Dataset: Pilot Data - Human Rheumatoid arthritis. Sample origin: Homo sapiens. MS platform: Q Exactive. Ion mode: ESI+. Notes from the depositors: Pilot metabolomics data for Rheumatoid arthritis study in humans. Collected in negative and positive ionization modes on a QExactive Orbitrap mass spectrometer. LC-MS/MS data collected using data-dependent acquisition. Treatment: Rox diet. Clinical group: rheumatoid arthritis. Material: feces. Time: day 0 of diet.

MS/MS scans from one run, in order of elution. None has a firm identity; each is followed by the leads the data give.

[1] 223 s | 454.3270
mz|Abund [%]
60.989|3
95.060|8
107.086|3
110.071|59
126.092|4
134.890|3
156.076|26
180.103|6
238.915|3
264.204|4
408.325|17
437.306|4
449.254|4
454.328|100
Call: C24H44N3O5+; most likely C24H43N3O5 as [M+H]+. No structure assigned. Estimated probability 0.70.

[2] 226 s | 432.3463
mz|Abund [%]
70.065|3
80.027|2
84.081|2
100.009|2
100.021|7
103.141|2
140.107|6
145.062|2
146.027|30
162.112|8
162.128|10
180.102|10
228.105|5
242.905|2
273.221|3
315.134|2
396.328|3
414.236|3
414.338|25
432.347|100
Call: C27H46NO3+; most likely C27H45NO3 as [M+H]+. No structure assigned. Likely class: Steroids and steroid derivatives. Estimated probability 0.92.
Ranked candidates for C27H45NO3 [M+H]+: CC1CNC2C(C)C3C(CC4C5CCC6CC(O)CCC6(C)C5CCC43C)OC2(O)C1 0.06 | Peimine, CC1CCC2N(C1)CC1C3CC4C(CC(O)C5CC(O)CCC54C)C3CCC1C2(C)O 0.06 | something else 0.88

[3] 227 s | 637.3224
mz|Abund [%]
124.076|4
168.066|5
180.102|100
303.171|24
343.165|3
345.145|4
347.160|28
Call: Candidate ion formulas, none certain: C34H45N4O8+ (97% of fragment height).

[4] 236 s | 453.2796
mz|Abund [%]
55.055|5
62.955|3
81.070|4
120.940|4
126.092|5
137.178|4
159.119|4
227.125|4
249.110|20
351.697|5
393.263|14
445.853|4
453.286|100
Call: Low-mass fragments fit 126.092 C7H12NO+, 81.070 C6H9+.

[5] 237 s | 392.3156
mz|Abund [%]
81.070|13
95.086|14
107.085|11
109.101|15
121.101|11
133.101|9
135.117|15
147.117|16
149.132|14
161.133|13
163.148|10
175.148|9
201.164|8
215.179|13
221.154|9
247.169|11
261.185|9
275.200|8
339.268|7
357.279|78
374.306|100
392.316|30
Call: Losses from the precursor: H2O to 374.306, H2O + NH3 to 357.279. Tentatively CC(CCC(=O)O)C1CCC2C3C(O)CC4CC(N)CCC4(C)C3CCC12C or a related isomer (C24H41NO3, [M+H]+). Likely class: Steroids and steroid derivatives. Estimated probability 0.51.
Ranked candidates for C24H41NO3 [M+H]+: CC(CCC(=O)O)C1CCC2C3C(O)CC4CC(N)CCC4(C)C3CCC12C 0.12 | CC(CCC(=O)O)C1CCC2C3CCC4CC(N)CCC4(C)C3CC(O)C12C 0.08 | something else 0.80

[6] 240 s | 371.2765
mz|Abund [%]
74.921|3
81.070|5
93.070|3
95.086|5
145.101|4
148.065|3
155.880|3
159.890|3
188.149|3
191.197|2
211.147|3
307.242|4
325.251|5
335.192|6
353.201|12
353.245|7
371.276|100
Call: Low-mass fragments fit 145.101 C11H13+, 95.086 C7H11+, 93.070 C7H9+, 81.070 C6H9+.

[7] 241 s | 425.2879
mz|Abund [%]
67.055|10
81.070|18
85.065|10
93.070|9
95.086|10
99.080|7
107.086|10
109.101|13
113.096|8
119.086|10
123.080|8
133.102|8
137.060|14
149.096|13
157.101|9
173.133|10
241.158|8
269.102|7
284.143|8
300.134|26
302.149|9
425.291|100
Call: Low-mass fragments fit 149.096 C10H13O+, 137.060 C8H9O2+, 119.086 C9H11+, 109.101 C8H13+, 81.070 C6H9+.

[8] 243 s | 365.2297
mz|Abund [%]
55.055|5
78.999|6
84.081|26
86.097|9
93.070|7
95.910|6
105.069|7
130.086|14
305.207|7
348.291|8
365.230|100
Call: Low-mass fragments fit 130.086 C6H12NO2+, 105.069 C8H9+, 93.070 C7H9+, 86.097 C5H12N+, 84.081 C5H10N+. Possible markers: 86.097 (leucine or isoleucine immonium), 84.081 (lysine or pipecolate immonium).

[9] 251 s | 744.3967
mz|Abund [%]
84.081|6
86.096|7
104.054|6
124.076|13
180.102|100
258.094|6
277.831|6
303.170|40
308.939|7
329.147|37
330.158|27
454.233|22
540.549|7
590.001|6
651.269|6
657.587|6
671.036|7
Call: Low-mass fragments fit 124.076 C7H10NO+, 86.096 C5H12N+, 84.081 C5H10N+.

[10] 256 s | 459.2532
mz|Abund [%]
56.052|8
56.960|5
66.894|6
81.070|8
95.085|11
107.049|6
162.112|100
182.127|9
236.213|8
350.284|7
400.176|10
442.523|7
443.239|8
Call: Low-mass fragments fit 162.112 C7H16NO3+, 107.049 C7H7O+, 95.085 C7H11+, 81.070 C6H9+.

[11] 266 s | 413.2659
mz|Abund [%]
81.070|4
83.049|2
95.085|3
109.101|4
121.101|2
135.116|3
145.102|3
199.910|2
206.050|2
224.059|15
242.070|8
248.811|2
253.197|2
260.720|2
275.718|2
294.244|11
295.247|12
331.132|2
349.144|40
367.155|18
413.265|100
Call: Ion formula probably C24H38NaO4+. This ion alone may not settle the call.

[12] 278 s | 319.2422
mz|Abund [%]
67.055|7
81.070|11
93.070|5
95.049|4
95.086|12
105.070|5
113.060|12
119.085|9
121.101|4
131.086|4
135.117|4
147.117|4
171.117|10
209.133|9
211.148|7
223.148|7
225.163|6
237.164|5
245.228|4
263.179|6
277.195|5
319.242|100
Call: Losses from the precursor: C3H6 to 277.195, C4H8 to 263.179. Ion formula probably C24H31+. This ion alone may not settle the call. Estimated probability 0.79.

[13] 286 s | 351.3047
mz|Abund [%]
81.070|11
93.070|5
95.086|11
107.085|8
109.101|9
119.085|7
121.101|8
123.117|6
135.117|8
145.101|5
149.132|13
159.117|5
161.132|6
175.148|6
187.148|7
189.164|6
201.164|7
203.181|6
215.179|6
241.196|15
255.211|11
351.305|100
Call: Low-mass fragments fit 149.132 C11H17+, 109.101 C8H13+, 107.085 C8H11+, 95.086 C7H11+, 81.070 C6H9+.

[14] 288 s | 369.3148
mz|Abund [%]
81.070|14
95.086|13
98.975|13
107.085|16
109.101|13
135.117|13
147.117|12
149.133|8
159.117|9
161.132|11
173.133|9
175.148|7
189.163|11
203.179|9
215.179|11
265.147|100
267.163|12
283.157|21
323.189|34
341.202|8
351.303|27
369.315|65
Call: Composition C26H41O+; not identified further. This ion alone may not settle the call.

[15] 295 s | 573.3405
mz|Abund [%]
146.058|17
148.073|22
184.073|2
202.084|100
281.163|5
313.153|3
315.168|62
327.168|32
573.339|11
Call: Candidate ion formulas, none certain: C32H46N4NaO4+ (95% of fragment height).

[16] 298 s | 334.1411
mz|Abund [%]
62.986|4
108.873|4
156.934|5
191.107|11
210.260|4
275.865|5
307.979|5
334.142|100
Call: Composition C19H21NNaO3+; not identified further. This ion alone may not settle the call.

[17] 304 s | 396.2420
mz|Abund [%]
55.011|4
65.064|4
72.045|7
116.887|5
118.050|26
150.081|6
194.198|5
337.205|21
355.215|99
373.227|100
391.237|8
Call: Low-mass fragments fit 118.050 C4H8NO3+, 72.045 C3H6NO+.

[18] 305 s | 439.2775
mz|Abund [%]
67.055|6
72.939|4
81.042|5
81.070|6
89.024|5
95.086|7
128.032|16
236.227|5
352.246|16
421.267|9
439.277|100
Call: Losses from the precursor: H2O to 421.267. Ion formula probably C21H40N2NaO6+. Estimated probability 0.88.

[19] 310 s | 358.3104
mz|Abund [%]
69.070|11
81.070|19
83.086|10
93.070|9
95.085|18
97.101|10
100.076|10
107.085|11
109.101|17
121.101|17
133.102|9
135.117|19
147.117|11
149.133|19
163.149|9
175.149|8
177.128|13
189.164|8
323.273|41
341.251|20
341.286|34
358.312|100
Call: Losses from the precursor: H2O + NH3 to 323.273. Tentatively CC(CCC(N)=O)C1CCC2C3CCC4CC(O)CCC4(C)C3CCC12C or a related isomer (C24H41NO2, [M+H-H2O]+). Likely class: Steroids and steroid derivatives. Estimated probability 0.51.
Ranked candidates for C24H41NO2 [M+H-H2O]+: CC(CCC(N)=O)C1CCC2C3CCC4CC(O)CCC4(C)C3CCC12C 0.28 | CC(CCC(N)=O)C1CCC2C3C(O)CC4CCCCC4(C)C3CCC12C 0.16 | something else 0.56

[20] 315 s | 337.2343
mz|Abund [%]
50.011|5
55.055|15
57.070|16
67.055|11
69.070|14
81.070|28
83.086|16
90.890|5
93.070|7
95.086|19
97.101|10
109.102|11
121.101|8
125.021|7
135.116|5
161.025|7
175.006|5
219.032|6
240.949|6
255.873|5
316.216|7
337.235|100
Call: Ion formula probably C18H34NaO4+. This ion alone may not settle the call. Estimated probability 0.87.

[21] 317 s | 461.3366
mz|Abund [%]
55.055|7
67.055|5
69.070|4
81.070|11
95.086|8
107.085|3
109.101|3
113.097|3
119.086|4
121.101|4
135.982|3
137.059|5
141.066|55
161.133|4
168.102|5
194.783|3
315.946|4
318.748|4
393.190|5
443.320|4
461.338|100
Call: Ion formula probably C27H45N2O4+. Estimated probability 0.51.

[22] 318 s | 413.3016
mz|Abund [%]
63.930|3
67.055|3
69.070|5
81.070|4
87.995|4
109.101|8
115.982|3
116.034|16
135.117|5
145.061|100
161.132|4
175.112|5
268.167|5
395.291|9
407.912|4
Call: Ion formula probably C22H41N2O5+. Likely class: Carboxylic acids and derivatives. This scan alone may not settle the call. Estimated probability 0.87.
